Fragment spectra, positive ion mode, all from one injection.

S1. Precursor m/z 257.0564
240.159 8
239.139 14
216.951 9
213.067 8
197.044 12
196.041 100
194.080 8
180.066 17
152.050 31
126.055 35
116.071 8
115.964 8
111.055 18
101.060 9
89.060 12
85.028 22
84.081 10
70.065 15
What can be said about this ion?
C8H14N2NaO4S+; most likely C8H14N2O4S as [M+Na]+. No structure assigned. Another ion of the same compound would help confirm this. Estimated probability 0.81. RT = 23 s.
Annotated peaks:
  213.067 C7H14N2NaO2S+
  196.041 C7H11NNaO2S+
  152.050 C6H11NNaS+
  126.055 C6H8NO2+
  116.071 C5H10NO2+
  111.055 C5H7N2O+
  101.060 C5H9O2+
  89.060 C4H9O2+
  85.028 C4H5O2+
  84.081 C5H10N+
  70.065 C4H8N+

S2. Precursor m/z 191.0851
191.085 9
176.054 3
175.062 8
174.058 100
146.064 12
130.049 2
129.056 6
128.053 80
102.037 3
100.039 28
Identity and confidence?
Best ion formula, uncertain: C7H15N2O2S+. Likely class: Carboxylic acids and derivatives. Estimated probability 0.82. RT = 25 s.
Candidates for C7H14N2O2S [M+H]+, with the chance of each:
  2-(3-aminopropyl)-1,3-thiazolidine-4-carboxylic acid, NCCCC1NC(C(=O)O)CS1, p=0.09
  CC1(C)SC(CN)NC1C(=O)O, p=0.04
  none of these, p=0.87
Annotated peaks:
  191.085 C7H15N2O2S+ (precursor)
  174.058 C7H12NO2S+
  146.064 C6H12NOS+
  128.053 C6H10NS+
  100.039 C4H6NO2+

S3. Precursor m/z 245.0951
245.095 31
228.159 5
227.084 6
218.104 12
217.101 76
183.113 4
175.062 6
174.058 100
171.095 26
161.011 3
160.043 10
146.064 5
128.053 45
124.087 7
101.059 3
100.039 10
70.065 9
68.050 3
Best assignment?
Best ion formula, uncertain: C10H17N2O3S+. Estimated probability 0.68. RT = 26 s.
Annotated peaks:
  245.095 C10H17N2O3S+ (precursor)
  227.084 C10H15N2O2S+
  217.101 C9H17N2O2S+
  174.058 C7H12NO2S+
  171.095 C8H15N2S+
  160.043 C6H10NO2S+
  146.064 C6H12NOS+
  128.053 C6H10NS+
  100.039 C4H6NO2+
  70.065 C4H8N+

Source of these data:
Organism: Homo sapiens
Acquired on: Q Exactive
Preparation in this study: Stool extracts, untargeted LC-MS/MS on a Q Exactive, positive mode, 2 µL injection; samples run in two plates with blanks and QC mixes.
Material: stool
Method: positive mode, Q Exactive
Clinical group: schizophrenia
Study: Schizophrenia and aging study
MassIVE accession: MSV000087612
